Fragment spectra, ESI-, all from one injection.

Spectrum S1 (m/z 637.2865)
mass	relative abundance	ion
59.0138	79	C2H3O2-
71.0138	14	C3H3O2-
85.0295	3
89.0245	15	C3H5O3-
101.0244	13	C4H5O3-
113.0245	6	C5H5O3-
119.0350	6	C4H7O4-
163.1129	9	C11H15O-
207.1026	17	C12H15O3-
387.1659	100	C18H27O9-
388.1693	10
577.2662	3
637.2861	75	C32H45O13- precursor
Likely formula C32H46O13 ([M-H]-, ion C32H45O13-). CE 27.5.

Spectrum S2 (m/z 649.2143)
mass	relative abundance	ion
59.0138	14	C2H3O2-
117.0346	33	C8H5O-
119.0503	43	C8H7O-
135.0450	6	C8H7O2-
143.0502	5	C10H7O-
145.0296	100	C9H5O2-
146.0331	4
161.0246	5	C9H5O3-
163.0401	53	C9H7O3-
179.0349	4
187.0400	9	C11H7O3-
487.3441	7
501.2128	7	C27H33O9- loss of C4H4O6
519.2222	6
561.2336	30
562.2360	5
Ion formula probably C31H37O15-. CE 27.5.

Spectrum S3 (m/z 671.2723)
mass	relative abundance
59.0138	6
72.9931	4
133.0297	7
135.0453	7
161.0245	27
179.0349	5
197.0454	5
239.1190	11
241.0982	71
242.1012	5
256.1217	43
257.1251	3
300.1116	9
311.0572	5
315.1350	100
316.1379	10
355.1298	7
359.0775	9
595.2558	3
Small ions: 59.0138 C2H3O2-. Candidate ion formulas, none certain: C36H39N4O9- 0.29. CE 27.5.

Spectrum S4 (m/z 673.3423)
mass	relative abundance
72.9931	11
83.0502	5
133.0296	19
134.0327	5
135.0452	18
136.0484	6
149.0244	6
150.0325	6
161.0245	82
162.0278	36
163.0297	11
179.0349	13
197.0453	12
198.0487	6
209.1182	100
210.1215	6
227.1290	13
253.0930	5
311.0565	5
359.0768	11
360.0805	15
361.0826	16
Small ions: 149.0244 C8H5O3-, 83.0502 C5H7O-, 72.9931 C2HO3-. CE 27.5.

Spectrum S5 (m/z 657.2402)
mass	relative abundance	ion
59.0138	57	C2H3O2-
137.0244	4
161.0244	4	C9H5O3-
165.0193	36	C8H5O4-
179.0349	12	C9H7O4-
180.0428	29	C9H8O4-•
194.0584	8
195.0662	46	C10H11O4-
209.0820	24	C11H13O4-
210.0534	8
225.0768	100	C11H13O5-
226.0800	5
435.1654	7
Tentatively COc1cc(C=CCO)cc(OC)c1OC(CO)C(O)c1cc(OC)c(OC2OC(CO)C(O)C(O)C2O)c(OC)c1 or a related isomer (C28H38O14, [M+CH3COO]-). CE 27.5.
Possible structures for C28H38O14 [M+CH3COO]- (probability): COc1cc(C=CCO)cc(OC)c1OC(CO)C(O)c1cc(OC)c(OC2OC(CO)C(O)C(O)C2O)c(OC)c1 0.20; not listed 0.80

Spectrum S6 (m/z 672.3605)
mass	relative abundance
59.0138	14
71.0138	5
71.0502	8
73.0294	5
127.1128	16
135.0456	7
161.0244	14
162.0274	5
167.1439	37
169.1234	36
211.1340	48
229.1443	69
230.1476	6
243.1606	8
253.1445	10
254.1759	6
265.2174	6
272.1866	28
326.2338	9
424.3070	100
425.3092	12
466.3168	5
Small ions: 169.1234 C10H17O2-, 127.1128 C8H15O-, 71.0502 C4H7O-, 71.0138 C3H3O2-, 59.0138 C2H3O2-. CE 27.5.

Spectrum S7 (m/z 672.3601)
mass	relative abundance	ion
59.0138	16	C2H3O2-
71.0137	7	C3H3O2-
71.0502	6	C4H7O-
72.9931	4	C2HO3-
73.0294	5	C3H5O2-
115.0765	31	C6H11O2-
133.0296	5	C8H5O2-
135.0451	5	C8H7O2-
156.1029	20	C8H14NO2-
158.1187	22	C8H16NO2-
161.0244	17	C9H5O3-
162.0278	6
167.1442	19	C11H19O-
211.1341	31	C12H19O3-
229.1441	20	C12H21O4-
241.1809	35	C14H25O3-
265.1804	10
283.1921	15	C16H27O4-
307.1916	5	C18H27O4-
308.2240	9	C18H30NO3-
424.3067	100	C24H42NO5-
425.3103	15
Ion formula probably C33H54NO13-. CE 27.5.

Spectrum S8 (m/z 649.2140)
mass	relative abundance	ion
59.0138	22	C2H3O2-
61.9883	5
71.0138	9	C3H3O2-
73.0295	5	C3H5O2-
85.0295	5	C4H5O2-
101.0243	7	C4H5O3-
113.0245	3
117.0347	36	C8H5O-
119.0502	21	C8H7O-
135.0452	5	C8H7O2-
145.0296	100	C9H5O2-
146.0326	4
161.0247	6	C9H5O3-
163.0401	33	C9H7O3-
487.3450	8
561.2335	24
562.2403	3
Ion formula probably C31H37O15-. CE 27.5.

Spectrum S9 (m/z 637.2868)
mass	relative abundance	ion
59.0138	88	C2H3O2-
61.9881	3
71.0139	18	C3H3O2-
85.0295	5	C4H5O2-
87.0087	3
89.0244	16	C3H5O3-
101.0245	13	C4H5O3-
113.0245	9	C5H5O3-
119.0349	6	C4H7O4-
135.0451	4	C8H7O2-
161.0243	10	C9H5O3-
161.0971	4	C11H13O-
163.1131	9	C11H15O-
179.0342	3
187.1124	4
207.1024	17	C12H15O3-
387.1660	100	C18H27O9-
388.1689	10
577.2658	3
637.2863	85	C32H45O13- precursor
Likely formula C32H46O13 ([M-H]-, ion C32H45O13-). CE 27.5.

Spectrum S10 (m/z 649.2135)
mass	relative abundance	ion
59.0138	12	C2H3O2-
61.9882	6
96.9600	8
133.0296	43	C8H5O2-
135.0454	13	C8H7O2-
161.0244	100	C9H5O3-
162.0280	5
179.0347	10	C9H7O4-
519.2235	5	C27H35O10- loss of C4H2O5
561.2336	43
562.2367	8
Likely formula C31H38O15 ([M-H]-, ion C31H37O15-). CE 27.5.

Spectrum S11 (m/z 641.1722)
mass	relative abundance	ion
93.0346	45	C6H5O-
133.0296	9	C8H5O2-
135.0453	5	C8H7O2-
137.0245	100	C7H5O3-
138.0279	4
161.0244	36	C9H5O3-
179.0351	10	C9H7O4-
299.0770	20	C13H15O8-
341.0875	19
Likely formula C28H34O17 ([M-H]-, ion C28H33O17-). CE 27.5.

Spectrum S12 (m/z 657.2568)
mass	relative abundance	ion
59.0137	3
122.0613	6	C7H8NO-
136.0768	11	C8H10NO-
150.0686	8
179.1075	4	C11H15O2-
214.1238	11	C14H16NO-
229.0984	5	C13H13N2O2-
230.1181	4
241.0981	7	C14H13N2O2-
242.1059	17	C14H14N2O2-•
257.1295	80	C15H17N2O2-
258.1323	6
301.1193	100	C16H17N2O4-
302.1221	8
355.1300	6	C19H19N2O5-
495.3686	16
Ion formula probably C35H37N4O9-. CE 27.5.

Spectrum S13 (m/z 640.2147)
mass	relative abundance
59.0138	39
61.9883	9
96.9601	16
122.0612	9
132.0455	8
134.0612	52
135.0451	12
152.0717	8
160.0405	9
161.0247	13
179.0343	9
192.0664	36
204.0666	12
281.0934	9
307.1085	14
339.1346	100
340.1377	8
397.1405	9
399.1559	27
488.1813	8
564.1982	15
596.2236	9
Small ions: 152.0717 C8H10NO2-, 134.0612 C8H8NO-, 122.0612 C7H8NO-, 59.0138 C2H3O2-. CE 27.5.

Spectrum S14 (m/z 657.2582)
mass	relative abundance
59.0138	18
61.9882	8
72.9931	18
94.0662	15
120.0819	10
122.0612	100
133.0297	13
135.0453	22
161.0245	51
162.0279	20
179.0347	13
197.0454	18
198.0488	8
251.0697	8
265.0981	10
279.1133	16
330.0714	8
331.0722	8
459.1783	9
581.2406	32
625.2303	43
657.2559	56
Small ions: 122.0612 C7H8NO-, 120.0819 C8H10N-, 94.0662 C6H8N-, 72.9931 C2HO3-, 59.0138 C2H3O2-. CE 27.5.

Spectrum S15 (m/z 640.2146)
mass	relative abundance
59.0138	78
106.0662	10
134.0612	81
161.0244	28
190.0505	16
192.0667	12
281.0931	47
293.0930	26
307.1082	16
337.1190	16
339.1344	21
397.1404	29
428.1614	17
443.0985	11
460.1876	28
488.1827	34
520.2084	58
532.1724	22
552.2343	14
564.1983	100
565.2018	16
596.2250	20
Losses from the precursor: CO2 to 596.2250. Small ions: 134.0612 C8H8NO-, 106.0662 C7H8N-, 59.0138 C2H3O2-. CE 27.5.

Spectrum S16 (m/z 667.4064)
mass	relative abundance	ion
59.0138	18	C2H3O2-
61.9883	4
71.0138	21	C3H3O2-
89.0244	27	C3H5O3-
101.0244	10	C4H5O3-
113.0246	5	C5H5O3-
119.0351	5	C4H7O4-
143.0349	3
179.0562	14	C6H11O6-
487.3427	100	C30H47O5- loss of C6H12O6
488.3462	16
Ion formula probably C36H59O11-. CE 27.5.

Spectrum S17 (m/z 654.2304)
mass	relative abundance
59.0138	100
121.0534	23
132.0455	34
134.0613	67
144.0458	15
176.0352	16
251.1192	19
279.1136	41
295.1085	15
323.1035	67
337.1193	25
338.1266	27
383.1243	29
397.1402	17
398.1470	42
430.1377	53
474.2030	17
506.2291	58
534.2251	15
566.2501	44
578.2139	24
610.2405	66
Losses from the precursor: CO2 to 610.2405. Small ions: 132.0455 C8H6NO-, 59.0138 C2H3O2-. CE 27.5.

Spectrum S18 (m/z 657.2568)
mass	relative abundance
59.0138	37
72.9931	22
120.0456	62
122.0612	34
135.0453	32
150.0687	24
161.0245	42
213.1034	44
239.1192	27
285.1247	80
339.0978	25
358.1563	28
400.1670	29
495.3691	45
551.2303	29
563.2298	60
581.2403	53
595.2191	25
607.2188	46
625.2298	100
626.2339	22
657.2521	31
Small ions: 122.0612 C7H8NO-, 72.9931 C2HO3-, 59.0138 C2H3O2-. CE 27.5.

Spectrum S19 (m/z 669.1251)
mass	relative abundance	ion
72.9932	24	C2HO3-
93.0346	35	C6H5O-
109.0296	27	C6H5O2-
135.0452	37	C8H7O2-
137.0245	33	C7H5O3-
161.0246	28	C9H5O3-
211.0402	16	C13H7O3-
225.0554	17	C14H9O3-
227.0350	94	C13H7O4-
240.0428	49	C14H8O4-•
241.0503	31	C14H9O4-
253.0506	60	C15H9O4-
265.0506	51	C16H9O4-
277.0511	18	C17H9O4-
279.0690	21
389.1030	25	C23H17O6-
401.1028	78	C24H17O6-
427.0832	18	C25H15O7-
445.0920	47
463.1036	79	C25H19O9-
489.0826	17	C26H17O10- loss of C9H8O4
507.0929	100
Ion formula probably C35H25O14-. CE 27.5.

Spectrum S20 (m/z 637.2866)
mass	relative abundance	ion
59.0138	80	C2H3O2-
71.0138	17	C3H3O2-
85.0296	3
89.0244	16	C3H5O3-
101.0244	11	C4H5O3-
113.0245	6	C5H5O3-
119.0350	5	C4H7O4-
135.0453	3
161.0246	4
163.1130	9	C11H15O-
207.1025	19	C12H15O3-
387.1659	100	C18H27O9-
388.1689	9
577.2665	3
637.2860	75	C32H45O13- precursor
Likely formula C32H46O13 ([M-H]-, ion C32H45O13-). CE 27.5.

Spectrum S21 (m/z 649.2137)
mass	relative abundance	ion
59.0138	16	C2H3O2-
71.0137	4	C3H3O2-
101.0245	4
117.0347	33	C8H5O-
119.0504	16	C8H7O-
133.0295	7	C8H5O2-
135.0455	10	C8H7O2-
145.0296	100	C9H5O2-
146.0331	5
161.0246	15	C9H5O3-
163.0401	25	C9H7O3-
177.0195	10	C9H5O4-
179.0344	7
485.3300	4
486.3314	13
487.3417	14
561.2340	31	C29H37O11- loss of C2O4
562.2385	5
Ion formula probably C31H37O15-. CE 27.5.

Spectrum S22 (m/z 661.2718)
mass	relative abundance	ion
59.0138	68	C2H3O2-
61.9883	8
71.0138	33	C3H3O2-
72.9931	6	C2HO3-
73.0294	11	C3H5O2-
85.0296	10	C4H5O2-
89.0245	15	C3H5O3-
101.0245	20	C4H5O3-
113.0245	12	C5H5O3-
133.0297	9	C8H5O2-
135.0453	32	C8H7O2-
145.0292	12	C9H5O2-
152.0714	11
161.0242	19	C9H5O3-
163.0398	8	C9H7O3-
179.0353	11	C9H7O4-
251.1651	15	C15H23O3-
455.2286	100	C23H35O9-
456.2306	15
505.1792	13	C18H33O16- loss of C12H12
506.1824	19
538.2103	11
Likely formula C30H46O16 ([M-H]-, ion C30H45O16-). CE 27.5.

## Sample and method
Organism listed for the study: Perilla frutescens
Instrument: Q Exactive
Study: Reference metabolome of Perilla frutescens, several tissues, redundant spectra removed
